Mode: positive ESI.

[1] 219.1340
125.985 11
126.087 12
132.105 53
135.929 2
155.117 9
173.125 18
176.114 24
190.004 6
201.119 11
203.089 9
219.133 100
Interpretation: Composition C9H19N2O4+; not identified further. RT 48 s.

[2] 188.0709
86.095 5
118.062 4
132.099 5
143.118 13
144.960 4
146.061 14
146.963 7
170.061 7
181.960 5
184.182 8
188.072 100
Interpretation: Tentative composition C11H10NO2+. RT 49 s.

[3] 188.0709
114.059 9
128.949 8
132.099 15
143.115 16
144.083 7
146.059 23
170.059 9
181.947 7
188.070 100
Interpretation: Composition C11H10NO2+; not identified further. This scan alone may not settle the call. RT 51 s.

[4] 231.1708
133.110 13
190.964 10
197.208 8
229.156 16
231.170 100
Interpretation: Tentative composition C11H23N2O3+. This scan alone may not settle the call. RT 51 s.

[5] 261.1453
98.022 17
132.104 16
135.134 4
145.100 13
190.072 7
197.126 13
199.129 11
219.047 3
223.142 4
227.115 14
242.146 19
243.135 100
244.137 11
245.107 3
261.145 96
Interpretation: Tentatively gamma-Glutamylleucine, CC(C)CC(NC(=O)CCC(N)C(=O)O)C(=O)O or a related isomer (C11H20N2O5, [M+H]+). RT 51 s.
Possible structures for C11H20N2O5 [M+H]+ (probability): gamma-Glutamylleucine, CC(C)CC(NC(=O)CCC(N)C(=O)O)C(=O)O, p=39% | none of these, p=61%
Peaks: 190.072 C7H12NO5+ (C4H9N lost) | 243.135 C11H19N2O4+ (H2O lost) | 261.145 precursor

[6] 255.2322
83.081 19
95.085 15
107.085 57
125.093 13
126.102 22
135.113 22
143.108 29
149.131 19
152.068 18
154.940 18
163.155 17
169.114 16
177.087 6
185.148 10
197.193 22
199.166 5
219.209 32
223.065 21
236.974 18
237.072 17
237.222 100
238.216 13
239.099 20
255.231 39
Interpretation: C16H31O2+; most likely C16H30O2 as [M+H]+. No structure assigned. RT 52 s.

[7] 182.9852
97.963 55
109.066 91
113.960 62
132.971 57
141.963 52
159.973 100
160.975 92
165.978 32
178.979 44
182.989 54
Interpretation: Reads as inorganic or metal-containing ion. This scan alone may not settle the call. RT 54 s.

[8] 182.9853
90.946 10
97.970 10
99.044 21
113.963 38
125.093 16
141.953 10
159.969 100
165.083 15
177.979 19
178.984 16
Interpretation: Reads as inorganic or metal-containing ion. RT 55 s.

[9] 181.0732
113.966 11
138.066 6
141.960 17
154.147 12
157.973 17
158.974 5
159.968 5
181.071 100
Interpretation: Tentative composition C7H9N4O2+. This scan alone may not settle the call. RT 58 s.

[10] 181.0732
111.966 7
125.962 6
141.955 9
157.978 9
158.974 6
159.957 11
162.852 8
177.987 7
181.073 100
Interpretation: Tentative composition C7H9N4O2+. This scan alone may not settle the call. RT 59 s.

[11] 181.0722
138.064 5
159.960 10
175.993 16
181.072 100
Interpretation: Tentative composition C7H9N4O2+. This scan alone may not settle the call. RT 60 s.

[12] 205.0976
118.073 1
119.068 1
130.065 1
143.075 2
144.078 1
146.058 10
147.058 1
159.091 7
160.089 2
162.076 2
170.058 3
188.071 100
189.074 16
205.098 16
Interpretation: Likely Tryptophan, NC(Cc1c[nH]c2ccccc12)C(=O)O (C11H12N2O2, [M+H]+). Likely class: Indoles and derivatives. RT 68 s.
Possible structures for C11H12N2O2 [M+H]+ (probability): Tryptophan, NC(Cc1c[nH]c2ccccc12)C(=O)O, p=82% | none of these, p=18%
Peaks: 146.058 C9H8NO+ (C2H5NO lost) | 159.091 C10H11N2+ tryptophan immonium | 188.071 C11H10NO2+ (NH3 lost) | 205.098 precursor

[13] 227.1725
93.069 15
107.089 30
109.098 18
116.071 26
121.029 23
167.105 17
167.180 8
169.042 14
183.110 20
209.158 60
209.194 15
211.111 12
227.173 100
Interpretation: Low-mass fragments fit 167.180 C12H23+. RT 71 s.

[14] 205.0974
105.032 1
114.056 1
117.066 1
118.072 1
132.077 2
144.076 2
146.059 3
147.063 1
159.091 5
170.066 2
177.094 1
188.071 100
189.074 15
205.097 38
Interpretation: Likely Tryptophan, NC(Cc1c[nH]c2ccccc12)C(=O)O (C11H12N2O2, [M+H]+). Likely class: Indoles and derivatives. RT 71 s.
Possible structures for C11H12N2O2 [M+H]+ (probability): Tryptophan, NC(Cc1c[nH]c2ccccc12)C(=O)O, p=77% | none of these, p=23%
Peaks: 159.091 C10H11N2+ tryptophan immonium | 188.071 C11H10NO2+ (NH3 lost) | 205.097 precursor

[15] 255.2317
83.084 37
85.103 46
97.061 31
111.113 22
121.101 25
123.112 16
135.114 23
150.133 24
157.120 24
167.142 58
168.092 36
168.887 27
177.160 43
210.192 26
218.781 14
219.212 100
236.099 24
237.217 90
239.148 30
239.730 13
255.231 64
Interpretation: C16H31O2+; most likely C16H30O2 as [M+H]+. No structure assigned. Much of the strong signal is not assigned to this ion. RT 72 s.

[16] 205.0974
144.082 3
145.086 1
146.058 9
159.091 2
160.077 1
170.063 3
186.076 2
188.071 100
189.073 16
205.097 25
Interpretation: Likely Tryptophan, NC(Cc1c[nH]c2ccccc12)C(=O)O (C11H12N2O2, [M+H]+). This scan alone may not settle the call. RT 79 s.
Possible structures for C11H12N2O2 [M+H]+ (probability): Tryptophan, NC(Cc1c[nH]c2ccccc12)C(=O)O, p=71% | none of these, p=29%
Peaks: 188.071 C11H10NO2+ (NH3 lost) | 205.097 precursor

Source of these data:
Species: Homo sapiens
Mass spectrometer: maXis
Study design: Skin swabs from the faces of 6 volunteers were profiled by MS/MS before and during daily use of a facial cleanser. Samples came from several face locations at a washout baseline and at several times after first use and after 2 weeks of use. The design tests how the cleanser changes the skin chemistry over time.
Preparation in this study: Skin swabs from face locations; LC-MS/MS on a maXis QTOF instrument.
Treatment: Colgate facial cleanser
Material: facial skin swab
Time: day 14, 0 hours after use
Project: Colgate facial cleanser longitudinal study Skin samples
